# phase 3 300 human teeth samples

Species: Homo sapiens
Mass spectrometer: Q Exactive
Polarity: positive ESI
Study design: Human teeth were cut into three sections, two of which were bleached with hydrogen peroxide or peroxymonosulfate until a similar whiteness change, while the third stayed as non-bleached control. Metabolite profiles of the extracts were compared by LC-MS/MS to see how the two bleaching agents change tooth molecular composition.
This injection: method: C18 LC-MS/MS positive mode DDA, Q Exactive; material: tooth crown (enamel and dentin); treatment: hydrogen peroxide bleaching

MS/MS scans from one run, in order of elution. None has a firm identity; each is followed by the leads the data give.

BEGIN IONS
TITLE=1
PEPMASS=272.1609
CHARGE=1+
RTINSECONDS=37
70.065 69 C4H8N+
72.081 31 C4H10N+
84.081 5 C5H10N+
86.060 10 C4H8NO+
86.096 32 C5H12N+
98.060 9 C5H8NO+
100.075 5 C5H10NO+
103.087 16 C4H11N2O+
110.061 5 C6H8NO+
112.076 14 C6H10NO+
113.071 7 C5H9N2O+
115.087 100 C5H11N2O+
116.071 32 C5H10NO2+
116.090 5
127.087 7 C6H11N2O+
129.103 46 C6H13N2O+
131.082 7 C5H11N2O2+
138.055 5 C7H8NO2+
140.071 6 C7H10NO2+
143.118 14 C7H15N2O+
152.071 6 C8H10NO2+
155.082 8 C7H11N2O2+
169.134 22 C9H17N2O+
171.113 6 C8H15N2O2+
173.093 20 C7H13N2O3+
197.130 9 C10H17N2O2+
227.103 11 C10H15N2O4+
253.162 5
END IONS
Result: Ion C12H22N3O4+, likely [M+H]+ of C12H21N3O4; structure open. Class: Carboxylic acids and derivatives.
Structure candidates for C12H21N3O4 [M+H]+, most likely first: Val-Pro-Gly, CC(C)C(N)C(=O)N1CCCC1C(=O)NCC(=O)O, p=0.13 | other, p=0.87

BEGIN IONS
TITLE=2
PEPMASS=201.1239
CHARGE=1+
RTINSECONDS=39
59.049 6 C3H7O+
70.066 32 C4H8N+
72.081 11 C4H10N+
81.070 7 C6H9+
85.065 7 C5H9O+
86.060 12 C4H8NO+
86.097 100 C5H12N+
97.065 8 C6H9O+
98.060 9 C5H8NO+
100.076 22 C5H10NO+
109.065 53 C7H9O+
112.076 50 C6H10NO+
115.087 8 C5H11N2O+
116.071 10 C5H10NO2+
123.080 15 C8H11O+
132.102 57 C6H14NO2+
134.061 7
140.071 43 C7H10NO2+
141.092 10 C8H13O2+
142.087 8 C7H12NO2+
157.134 12 C8H17N2O+
158.081 71 C7H12NO3+
169.086 43
190.031 7
END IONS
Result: Ion formula probably C9H17N2O3+.
Structure candidates for C9H16N2O3 [M+H]+, most likely first: 1-(3-aminobutanoyl)pyrrolidine-2-carboxylic acid, CC(N)CC(=O)N1CCCC1C(=O)O, p=0.10 | other, p=0.90

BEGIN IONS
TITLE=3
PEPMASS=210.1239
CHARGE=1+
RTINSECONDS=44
55.018 15 C3H3O+
70.065 64 C4H8N+
72.081 46 C4H10N+
84.045 24 C4H6NO+
84.081 15 C5H10N+
87.044 22 C4H7O2+
97.076 18 C5H9N2+
98.060 12 C5H8NO+
99.092 45 C5H11N2+
105.034 29 C7H5O+
107.061 32 C6H7N2+
112.039 20 C5H6NO2+
115.087 23 C5H11N2O+
124.076 11 C7H10NO+
136.076 15 C8H10NO+
149.060 71 C9H9O2+
151.087 14 C8H11N2O+
151.123 12 C9H15N2+
165.067 16 C8H9N2O2+
165.103 27 C9H13N2O+
179.082 12 C9H11N2O2+
179.118 19
182.166 57
183.114 15 C9H15N2O2+
191.119 14
193.097 47 C10H13N2O2+
193.134 20
210.125 100 C10H16N3O2+ (precursor)
END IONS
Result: Ion C10H16N3O2+, likely [M+H]+ of C10H15N3O2; structure open.

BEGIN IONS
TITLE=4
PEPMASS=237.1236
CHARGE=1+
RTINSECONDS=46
70.066 100 C4H8N+
72.081 5 C4H10N+
84.045 14 C4H6NO+
84.081 10 C5H10N+
86.060 17 C4H8NO+
96.045 10 C5H6NO+
98.060 6 C5H8NO+
100.076 5 C5H10NO+
105.034 20 C7H5O+
111.092 8 C6H11N2+
113.071 9 C5H9N2O+
115.087 7 C5H11N2O+
124.040 12 C6H6NO2+
127.087 35 C6H11N2O+
129.103 6 C6H13N2O+
136.076 6 C8H10NO+
137.071 10 C7H9N2O+
139.087 10 C7H11N2O+
141.066 9 C6H9N2O2+
149.060 9 C9H9O2+
163.076 13 C10H11O2+
165.103 5 C9H13N2O+
169.061 9 C7H9N2O3+
182.129 11
193.098 15 C10H13N2O2+
210.124 30
221.093 11 C11H13N2O3+
221.130 5
END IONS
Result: Ion formula probably C12H17N2O3+.

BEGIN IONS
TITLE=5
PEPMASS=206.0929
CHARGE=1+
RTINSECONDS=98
68.050 3
70.066 38 C4H8N+
94.029 18 C5H4NO+
109.076 3
113.072 2
115.087 16
120.081 100 C8H10N+
121.085 4
123.092 3
124.076 3
137.107 3
141.066 14 C6H9N2O2+
146.061 4
148.076 3
149.071 4 C8H9N2O+
151.087 2
162.055 3
162.091 3
163.087 30 C9H11N2O+
165.103 14
184.970 2
190.123 5
191.082 6
191.118 8
END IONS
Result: Ion formula probably C10H12N3O2+.

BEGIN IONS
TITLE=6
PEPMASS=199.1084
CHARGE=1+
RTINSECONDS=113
57.070 14 C4H9+
70.066 8 C4H8N+
72.081 8 C4H10N+
84.081 31 C5H10N+
85.065 10 C5H9O+
86.060 3
86.097 42 C5H12N+
93.070 3
95.086 4
98.060 27 C5H8NO+
112.076 4 C6H10NO+
114.092 5 C6H12NO+
115.087 100 C5H11N2O+
123.081 4 C8H11O+
128.951 10
129.103 93 C6H13N2O+
130.106 4
130.967 12
139.076 4
139.087 9 C7H11N2O+
148.977 5
153.103 7 C8H13N2O+
154.086 10 C8H12NO2+
163.075 5
176.959 4
181.134 13
182.118 8
199.109 22 C9H15N2O3+ (precursor)
END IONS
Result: Ion formula probably C9H15N2O3+.

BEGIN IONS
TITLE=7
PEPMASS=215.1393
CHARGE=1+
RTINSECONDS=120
70.065 16 C4H8N+
72.081 23 C4H10N+
72.983 15
74.060 21 C3H8NO+
86.097 19 C5H12N+
95.049 17 C6H7O+
96.045 100 C5H6NO+
96.050 17
97.065 51 C6H9O+
99.045 16 C5H7O2+
109.065 29 C7H9O+
109.102 21 C8H13+
111.081 17 C7H11O+
114.056 18 C5H8NO2+
114.092 18 C6H12NO+
123.081 30 C8H11O+
128.071 23 C6H10NO2+
138.056 25 C7H8NO2+
139.076 19 C8H11O2+
169.085 16
169.098 34 C8H13N2O2+
170.118 30 C9H16NO2+
179.071 24
END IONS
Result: Ion formula probably C10H19N2O3+.

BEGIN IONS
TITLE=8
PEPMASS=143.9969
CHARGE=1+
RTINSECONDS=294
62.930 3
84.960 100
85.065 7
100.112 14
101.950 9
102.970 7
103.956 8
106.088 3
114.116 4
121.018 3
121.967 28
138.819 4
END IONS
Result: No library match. No formula scored well.
